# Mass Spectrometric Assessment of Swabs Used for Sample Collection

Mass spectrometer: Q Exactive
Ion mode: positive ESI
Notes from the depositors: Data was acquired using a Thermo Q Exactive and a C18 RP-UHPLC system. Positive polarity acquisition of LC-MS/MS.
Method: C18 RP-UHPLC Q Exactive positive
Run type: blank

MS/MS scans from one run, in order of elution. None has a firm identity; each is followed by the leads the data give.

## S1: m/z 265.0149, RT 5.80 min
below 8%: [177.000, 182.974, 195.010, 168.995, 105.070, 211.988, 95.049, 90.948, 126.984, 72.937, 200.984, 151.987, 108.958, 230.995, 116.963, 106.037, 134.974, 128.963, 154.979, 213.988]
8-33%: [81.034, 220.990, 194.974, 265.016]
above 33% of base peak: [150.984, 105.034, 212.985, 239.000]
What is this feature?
Likely iron adduct ion: FeC11H13O4+.

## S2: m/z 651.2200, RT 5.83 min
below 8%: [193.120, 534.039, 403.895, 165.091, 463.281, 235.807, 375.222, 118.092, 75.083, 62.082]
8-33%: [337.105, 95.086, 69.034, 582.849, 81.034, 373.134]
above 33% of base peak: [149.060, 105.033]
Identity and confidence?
Best ion formula, uncertain: C36H36NaO10+.
Fragment ions: 337.105 C18H18NaO5+; 193.120 C10H18NaO2+; 165.091 C10H13O2+; 149.060 C9H9O2+; 105.033 C7H5O+; 95.086 C7H11+; 81.034 C5H5O+; 69.034 C4H5O+
Ranked candidates for C18H18O5 [2M+Na]+: Diethylene glycol dibenzoate, O=C(OCCOCCOC(=O)c1ccccc1)c1ccccc1 (30%); something else (70%)

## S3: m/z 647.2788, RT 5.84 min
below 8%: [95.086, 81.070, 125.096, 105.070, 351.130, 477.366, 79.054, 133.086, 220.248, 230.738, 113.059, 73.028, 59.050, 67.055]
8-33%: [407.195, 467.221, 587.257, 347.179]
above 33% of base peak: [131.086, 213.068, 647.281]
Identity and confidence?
Losses from the precursor: C2H4O2 to 587.257. Small ions: 131.086 C10H11+, 105.070 C8H9+, 95.086 C7H11+, 81.070 C6H9+.

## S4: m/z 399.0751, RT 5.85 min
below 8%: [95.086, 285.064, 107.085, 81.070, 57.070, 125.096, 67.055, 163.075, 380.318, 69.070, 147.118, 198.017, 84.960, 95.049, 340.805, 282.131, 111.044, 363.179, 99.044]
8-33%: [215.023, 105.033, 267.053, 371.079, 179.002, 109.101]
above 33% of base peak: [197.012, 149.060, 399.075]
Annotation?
Small ions: 109.101 C8H13+, 107.085 C8H11+, 95.086 C7H11+, 81.070 C6H9+. Formula candidates: C18H15N4O5S+ 0.43.

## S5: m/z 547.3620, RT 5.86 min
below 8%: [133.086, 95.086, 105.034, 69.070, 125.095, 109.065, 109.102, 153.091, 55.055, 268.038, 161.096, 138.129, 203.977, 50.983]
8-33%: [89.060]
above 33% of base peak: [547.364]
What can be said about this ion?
Small ions: 109.102 C8H13+, 109.065 C7H9O+, 95.086 C7H11+, 89.060 C4H9O2+, 69.070 C5H9+, 55.055 C4H7+. Possible markers: 89.060 (polyethylene glycol unit).

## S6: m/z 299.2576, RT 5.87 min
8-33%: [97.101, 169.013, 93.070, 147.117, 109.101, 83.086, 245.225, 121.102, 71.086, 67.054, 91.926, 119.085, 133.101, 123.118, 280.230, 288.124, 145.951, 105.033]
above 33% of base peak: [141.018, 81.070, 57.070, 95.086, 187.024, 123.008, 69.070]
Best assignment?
Ion formula C18H35O3+; adduct and structure open.
Fragment ions: 147.117 C11H15+; 133.101 C10H13+; 119.085 C9H11+; 109.101 C8H13+; 97.101 C7H13+; 95.086 C7H11+; 93.070 C7H9+; 83.086 C6H11+; 81.070 C6H9+; 71.086 C5H11+; 69.070 C5H9+; 67.054 C5H7+; 57.070 C4H9+

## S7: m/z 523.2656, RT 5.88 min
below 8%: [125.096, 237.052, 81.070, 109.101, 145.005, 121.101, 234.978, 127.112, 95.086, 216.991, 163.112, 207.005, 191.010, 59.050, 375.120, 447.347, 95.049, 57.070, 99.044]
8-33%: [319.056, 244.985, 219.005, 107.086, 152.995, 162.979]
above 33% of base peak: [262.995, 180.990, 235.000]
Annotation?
Best ion formula, uncertain: C24H44O10P+.
Fragment ions: 262.995 C8H8O8P+; 244.985 C8H6O7P+; 237.052 C8H14O6P+; 235.000 C7H8O7P+; 219.005 C7H8O6P+; 207.005 C6H8O6P+; 191.010 C6H8O5P+; 180.990 C4H6O6P+; 163.112 C11H15O+; 162.979 C4H4O5P+; 152.995 C3H6O5P+; 145.005 C5H6O3P+; 127.112 C8H15O+; 109.101 C8H13+; 107.086 C8H11+; 95.086 C7H11+; 81.070 C6H9+; 59.050 C3H7O+
Ranked candidates for C24H43O10P [M+H]+: CCCCOC(=O)CC(C(=O)OCCCC)P(=O)(O)C(CC(=O)OCCCC)C(=O)OCCCC (in silico) (22%); something else (78%)

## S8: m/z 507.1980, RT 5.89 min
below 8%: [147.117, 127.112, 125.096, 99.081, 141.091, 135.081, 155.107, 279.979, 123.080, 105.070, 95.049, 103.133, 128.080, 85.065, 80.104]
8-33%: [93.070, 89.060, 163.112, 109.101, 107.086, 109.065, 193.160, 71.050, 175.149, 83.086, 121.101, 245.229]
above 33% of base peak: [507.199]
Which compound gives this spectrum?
Best ion formula, uncertain: C27H32NaO8+. Another ion of the same compound would help confirm this.
Fragment ions: 507.199 C27H32NaO8+ (precursor); 193.160 C13H21O+; 175.149 C13H19+; 163.112 C11H15O+; 155.107 C9H15O2+; 147.117 C11H15+; 141.091 C8H13O2+; 127.112 C8H15O+; 109.101 C8H13+; 109.065 C7H9O+; 107.086 C8H11+; 105.070 C8H9+; 99.081 C6H11O+; 95.049 C6H7O+; 93.070 C7H9+; 85.065 C5H9O+; 83.086 C6H11+; 71.050 C4H7O+

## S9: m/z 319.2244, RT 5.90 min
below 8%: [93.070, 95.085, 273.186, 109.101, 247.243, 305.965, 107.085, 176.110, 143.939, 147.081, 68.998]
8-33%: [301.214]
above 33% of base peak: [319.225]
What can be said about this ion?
A weak lead: FA 18:2;O, C18H32O3, [M+Na]+.
Fragment ions: 319.225 C18H32NaO3+ (precursor); 301.214 C18H30NaO2+ (loss of H2O); 147.081 C10H11O+; 109.101 C8H13+; 107.085 C8H11+; 95.085 C7H11+; 93.070 C7H9+; 68.998 C3HO2+

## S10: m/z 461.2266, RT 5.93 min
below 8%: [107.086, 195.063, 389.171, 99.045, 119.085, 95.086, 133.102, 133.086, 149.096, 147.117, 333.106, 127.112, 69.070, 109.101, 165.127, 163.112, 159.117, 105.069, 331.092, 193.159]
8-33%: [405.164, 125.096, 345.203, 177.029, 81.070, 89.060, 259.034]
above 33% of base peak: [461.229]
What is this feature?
Best ion formula, uncertain: C20H39NaO8P+. Another ion of the same compound would help confirm this.
Fragment ions: 461.229 C20H39NaO8P+ (precursor); 405.164 C16H31NaO8P+ (loss of C4H8); 331.092 C12H21NaO7P+; 259.034 C8H13NaO6P+; 195.063 C8H12NaO4+; 193.159 C13H21O+; 177.029 C4H11NaO4P+; 165.127 C11H17O+; 163.112 C11H15O+; 159.117 C12H15+; 149.096 C10H13O+; 147.117 C11H15+; 133.102 C10H13+; 133.086 C6H13O3+; 127.112 C8H15O+; 119.085 C9H11+; 109.101 C8H13+; 107.086 C8H11+; 105.069 C8H9+; 99.045 C5H7O2+; 95.086 C7H11+; 89.060 C4H9O2+; 81.070 C6H9+; 69.070 C5H9+

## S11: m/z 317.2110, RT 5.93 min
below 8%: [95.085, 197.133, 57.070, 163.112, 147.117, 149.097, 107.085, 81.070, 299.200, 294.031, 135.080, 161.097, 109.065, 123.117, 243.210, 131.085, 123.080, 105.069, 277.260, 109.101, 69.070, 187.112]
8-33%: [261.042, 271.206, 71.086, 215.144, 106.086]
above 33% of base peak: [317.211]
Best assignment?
Ion C20H29O3+, likely [M+H]+ of C20H28O3; structure open.
Fragment ions: 317.211 C20H29O3+ (precursor); 299.200 C20H27O2+ (loss of H2O); 271.206 C19H27O+ (loss of CH2O2); 243.210 C18H27+ (loss of C2H2O3); 215.144 C15H19O+; 197.133 C15H17+; 187.112 C13H15O+; 163.112 C11H15O+; 161.097 C11H13O+; 149.097 C10H13O+; 147.117 C11H15+; 131.085 C10H11+; 123.117 C9H15+; 109.101 C8H13+; 109.065 C7H9O+; 107.085 C8H11+; 105.069 C8H9+; 95.085 C7H11+; 81.070 C6H9+; 71.086 C5H11+; 69.070 C5H9+; 57.070 C4H9+
Ranked candidates for C20H28O3 [M+H]+: Spongia-13(16),14-dien-19-oic acid, CC1(C(=O)O)CCCC2(C)C1CCC1(C)c3cocc3CCC12 (7%); 12-hydroxy-kaura-9(11),16-dien-18-oic acid, C=C1CC23CCC4C(C)(C(=O)O)CCCC4(C)C2=CC(O)C1C3 (6%); Gibberellin A12 aldehyde, C=C1CC23CC1CCC2C1(C)CCCC(C)(C(=O)O)C1C3C=O (4%); something else (83%)

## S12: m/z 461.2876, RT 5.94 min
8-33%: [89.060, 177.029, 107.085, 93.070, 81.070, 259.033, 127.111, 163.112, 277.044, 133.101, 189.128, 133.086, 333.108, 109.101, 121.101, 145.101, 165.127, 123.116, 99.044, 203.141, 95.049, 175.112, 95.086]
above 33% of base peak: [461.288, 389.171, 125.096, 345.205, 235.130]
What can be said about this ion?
Small ions: 165.127 C11H17O+, 163.112 C11H15O+, 145.101 C11H13+, 133.101 C10H13+, 133.086 C6H13O3+, 123.116 C9H15+, 109.101 C8H13+, 107.085 C8H11+, 99.044 C5H7O2+, 95.086 C7H11+, 95.049 C6H7O+, 93.070 C7H9+, 89.060 C4H9O2+, 81.070 C6H9+. Possible markers: 133.086 (polyethylene glycol unit), 89.060 (polyethylene glycol unit).

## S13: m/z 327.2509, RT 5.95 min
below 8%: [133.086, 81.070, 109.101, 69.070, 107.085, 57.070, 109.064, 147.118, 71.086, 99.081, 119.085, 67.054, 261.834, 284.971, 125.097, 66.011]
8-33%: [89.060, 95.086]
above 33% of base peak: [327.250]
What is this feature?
Small ions: 133.086 C6H13O3+, 119.085 C9H11+, 109.101 C8H13+, 107.085 C8H11+, 99.081 C6H11O+, 95.086 C7H11+, 89.060 C4H9O2+, 81.070 C6H9+, 71.086 C5H11+, 69.070 C5H9+, 67.054 C5H7+, 57.070 C4H9+. Possible markers: 133.086 (polyethylene glycol unit), 89.060 (polyethylene glycol unit).

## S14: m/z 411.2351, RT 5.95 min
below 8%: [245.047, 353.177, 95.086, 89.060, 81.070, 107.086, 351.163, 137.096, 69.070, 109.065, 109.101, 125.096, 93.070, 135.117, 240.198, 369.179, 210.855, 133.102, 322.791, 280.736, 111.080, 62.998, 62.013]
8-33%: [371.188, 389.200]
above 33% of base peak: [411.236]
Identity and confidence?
Best ion formula, uncertain: C20H36NaO7+. A better scan would help confirm this.

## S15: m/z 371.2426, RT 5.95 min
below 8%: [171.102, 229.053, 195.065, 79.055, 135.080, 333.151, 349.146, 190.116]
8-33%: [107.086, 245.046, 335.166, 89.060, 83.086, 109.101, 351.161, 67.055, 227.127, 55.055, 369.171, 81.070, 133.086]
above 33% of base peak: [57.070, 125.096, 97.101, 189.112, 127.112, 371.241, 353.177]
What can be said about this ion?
Best ion formula, uncertain: C20H35O6+.
Fragment ions: 371.241 C20H35O6+ (precursor); 227.127 C12H19O4+; 195.065 C10H11O4+; 189.112 C9H17O4+; 171.102 C9H15O3+; 133.086 C6H13O3+; 127.112 C8H15O+; 109.101 C8H13+; 107.086 C8H11+; 97.101 C7H13+; 89.060 C4H9O2+; 83.086 C6H11+; 81.070 C6H9+; 79.055 C6H7+; 67.055 C5H7+; 57.070 C4H9+; 55.055 C4H7+

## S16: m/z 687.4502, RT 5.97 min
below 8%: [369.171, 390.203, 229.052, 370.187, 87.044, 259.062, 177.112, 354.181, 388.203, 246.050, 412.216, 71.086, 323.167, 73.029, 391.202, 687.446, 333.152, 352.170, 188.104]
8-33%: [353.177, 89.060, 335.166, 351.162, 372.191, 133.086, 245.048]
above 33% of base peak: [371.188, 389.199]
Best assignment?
Small ions: 133.086 C6H13O3+, 89.060 C4H9O2+. Possible markers: 89.060 (polyethylene glycol unit).

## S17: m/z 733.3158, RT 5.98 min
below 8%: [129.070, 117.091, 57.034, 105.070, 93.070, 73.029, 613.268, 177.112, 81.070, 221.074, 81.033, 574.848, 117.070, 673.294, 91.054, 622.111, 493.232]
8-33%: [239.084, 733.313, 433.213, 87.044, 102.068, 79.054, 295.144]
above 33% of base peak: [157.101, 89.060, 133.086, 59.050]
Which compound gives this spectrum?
Small ions: 157.101 C12H13+, 133.086 C6H13O3+, 129.070 C10H9+, 117.091 C6H13O2+, 117.070 C9H9+, 105.070 C8H9+, 93.070 C7H9+, 91.054 C7H7+, 89.060 C4H9O2+, 87.044 C4H7O2+, 81.070 C6H9+, 81.033 C5H5O+, 79.054 C6H7+, 73.029 C3H5O2+, 59.050 C3H7O+, 57.034 C3H5O+. Possible markers: 133.086 (polyethylene glycol unit), 89.060 (polyethylene glycol unit).

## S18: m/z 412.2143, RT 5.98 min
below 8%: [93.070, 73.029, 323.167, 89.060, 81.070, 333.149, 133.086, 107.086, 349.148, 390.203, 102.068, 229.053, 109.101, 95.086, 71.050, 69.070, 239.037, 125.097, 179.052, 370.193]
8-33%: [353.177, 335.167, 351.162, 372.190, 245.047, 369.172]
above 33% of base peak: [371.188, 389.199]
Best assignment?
Small ions: 93.070 C7H9+, 89.060 C4H9O2+, 81.070 C6H9+, 73.029 C3H5O2+.

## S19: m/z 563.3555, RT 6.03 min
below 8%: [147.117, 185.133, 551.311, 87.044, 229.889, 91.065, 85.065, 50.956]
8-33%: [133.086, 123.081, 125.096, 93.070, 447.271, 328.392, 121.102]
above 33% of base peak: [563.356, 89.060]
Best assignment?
Best ion formula, uncertain: C30H52NaO8+. Another ion of the same compound would help confirm this.
Fragment ions: 563.356 C30H52NaO8+ (precursor); 447.271 C24H40NaO6+; 185.133 C14H17+; 147.117 C11H15+; 93.070 C7H9+; 87.044 C4H7O2+; 85.065 C5H9O+
